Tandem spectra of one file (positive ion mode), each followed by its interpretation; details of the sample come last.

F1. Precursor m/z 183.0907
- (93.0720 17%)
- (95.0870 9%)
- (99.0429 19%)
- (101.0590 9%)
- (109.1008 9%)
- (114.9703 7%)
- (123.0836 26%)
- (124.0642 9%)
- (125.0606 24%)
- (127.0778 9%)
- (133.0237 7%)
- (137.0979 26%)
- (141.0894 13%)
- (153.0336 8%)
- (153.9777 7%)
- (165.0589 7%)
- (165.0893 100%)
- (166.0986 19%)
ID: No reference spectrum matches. No formula scored well. Low-mass fragments fit 137.0979 C9H13O+. RT = 130 s

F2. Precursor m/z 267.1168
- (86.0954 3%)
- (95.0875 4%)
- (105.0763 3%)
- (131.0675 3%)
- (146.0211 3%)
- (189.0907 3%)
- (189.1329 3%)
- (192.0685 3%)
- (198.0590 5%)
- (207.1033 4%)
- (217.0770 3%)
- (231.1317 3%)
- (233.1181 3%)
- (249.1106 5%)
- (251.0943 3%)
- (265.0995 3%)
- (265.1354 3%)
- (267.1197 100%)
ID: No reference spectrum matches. No formula scored well. Precursor loses H2O to 249.1106. Low-mass fragments fit 86.0954 C5H12N+. Commonly read as 86.0954 (leucine or isoleucine immonium), though other structures fit. RT = 155 s

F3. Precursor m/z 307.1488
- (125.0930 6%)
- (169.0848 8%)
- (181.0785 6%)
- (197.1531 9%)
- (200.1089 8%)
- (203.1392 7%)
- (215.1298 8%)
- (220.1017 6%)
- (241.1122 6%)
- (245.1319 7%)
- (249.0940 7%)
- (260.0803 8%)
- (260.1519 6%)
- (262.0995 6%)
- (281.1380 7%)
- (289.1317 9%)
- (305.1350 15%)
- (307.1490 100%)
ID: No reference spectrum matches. No formula scored well. RT = 180 s

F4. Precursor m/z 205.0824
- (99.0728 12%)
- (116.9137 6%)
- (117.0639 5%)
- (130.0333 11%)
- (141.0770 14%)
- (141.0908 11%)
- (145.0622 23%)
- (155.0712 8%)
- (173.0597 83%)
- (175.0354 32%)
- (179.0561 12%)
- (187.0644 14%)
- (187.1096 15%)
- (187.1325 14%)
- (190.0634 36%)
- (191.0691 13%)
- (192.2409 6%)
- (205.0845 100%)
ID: Ion formula probably C12H13O3+. Possibly formed in the source. RT = 228 s

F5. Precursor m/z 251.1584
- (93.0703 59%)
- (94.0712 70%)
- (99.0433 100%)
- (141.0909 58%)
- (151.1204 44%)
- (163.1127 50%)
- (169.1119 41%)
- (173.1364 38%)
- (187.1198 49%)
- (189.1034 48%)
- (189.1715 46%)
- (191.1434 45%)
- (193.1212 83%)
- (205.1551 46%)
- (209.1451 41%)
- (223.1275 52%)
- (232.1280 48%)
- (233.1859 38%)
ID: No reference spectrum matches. No formula scored well. Precursor loses CH2O2 to 205.1551. Low-mass fragments fit 93.0703 C7H9+. RT = 240 s

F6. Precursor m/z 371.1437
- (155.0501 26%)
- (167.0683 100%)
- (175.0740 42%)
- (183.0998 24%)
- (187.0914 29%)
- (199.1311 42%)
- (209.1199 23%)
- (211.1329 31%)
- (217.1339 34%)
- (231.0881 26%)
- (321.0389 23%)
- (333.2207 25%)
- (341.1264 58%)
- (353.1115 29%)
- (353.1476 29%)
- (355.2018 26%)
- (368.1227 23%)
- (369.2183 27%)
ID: Ion formula probably C19H24NaO6+. Some main peaks are unassigned, so the spectrum may be mixed. RT = 272 s

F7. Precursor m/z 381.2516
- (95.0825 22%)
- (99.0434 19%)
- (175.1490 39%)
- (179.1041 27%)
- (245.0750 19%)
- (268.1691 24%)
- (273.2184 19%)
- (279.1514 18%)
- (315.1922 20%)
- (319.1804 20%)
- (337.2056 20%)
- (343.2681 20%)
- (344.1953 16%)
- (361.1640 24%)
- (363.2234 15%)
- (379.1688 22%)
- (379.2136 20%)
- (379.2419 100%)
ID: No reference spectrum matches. Candidate ion formulas, none certain: C24H33N2O2+, score 0.21. RT = 312 s

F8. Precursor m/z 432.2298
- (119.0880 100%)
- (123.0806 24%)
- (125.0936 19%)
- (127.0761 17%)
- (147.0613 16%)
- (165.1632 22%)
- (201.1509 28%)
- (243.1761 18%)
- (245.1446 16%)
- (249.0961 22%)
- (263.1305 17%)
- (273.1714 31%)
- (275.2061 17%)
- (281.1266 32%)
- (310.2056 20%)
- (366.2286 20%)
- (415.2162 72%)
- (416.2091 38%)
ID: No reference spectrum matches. No formula scored well. RT = 317 s

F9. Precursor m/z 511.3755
- (133.0983 23%)
- (187.1405 29%)
- (189.1609 44%)
- (191.1637 34%) [C10H23O3+]
- (191.1807 69%) [C14H23+]
- (203.1774 61%)
- (204.1930 24%)
- (217.1821 31%) [C12H25O3+]
- (231.2108 26%) [C17H27+]
- (249.1844 39%) [C16H25O2+]
- (256.2558 50%)
- (263.1986 71%) [C17H27O2+]
- (283.2509 35%)
- (451.3557 100%) [C31H47O2+ (C2H4O2 lost)]
- (452.3497 28%)
- (453.3702 49%) [C31H49O2+ (C2H2O2 lost)]
- (509.3853 27%)
- (511.3762 71%) [C33H51O4+ precursor]
ID: Ion formula probably C33H51O4+. RT = 475 s

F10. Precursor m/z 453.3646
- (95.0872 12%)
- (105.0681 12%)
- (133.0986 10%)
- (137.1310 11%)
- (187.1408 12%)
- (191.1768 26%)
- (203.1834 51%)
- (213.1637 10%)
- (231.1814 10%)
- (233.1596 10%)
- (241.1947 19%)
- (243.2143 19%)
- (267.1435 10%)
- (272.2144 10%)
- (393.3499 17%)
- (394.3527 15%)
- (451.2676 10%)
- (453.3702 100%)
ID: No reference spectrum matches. No formula scored well. Precursor loses C2H4O2 to 393.3499. Low-mass fragments fit 95.0872 C7H11+. RT = 528 s

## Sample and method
Sample origin: Mus musculus
Instrument: maXis
Preparation in this study: Mouse samples and SA113 culture extracts (EtOAc/CHCl3 or MeOH) analysed by LC-MS on a maXis qTOF instrument.
Study design: Mice with atopic dermatitis model samples grouped G1 to G4 were analysed by LC-MS, alongside cultures of Staphylococcus aureus SA113 extracted with different solvents. Blanks and a standard mix were run for quality control.
Group: G3
Data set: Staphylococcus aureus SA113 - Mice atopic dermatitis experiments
Tags: atopic dermatitis, Staphylococcus aureus
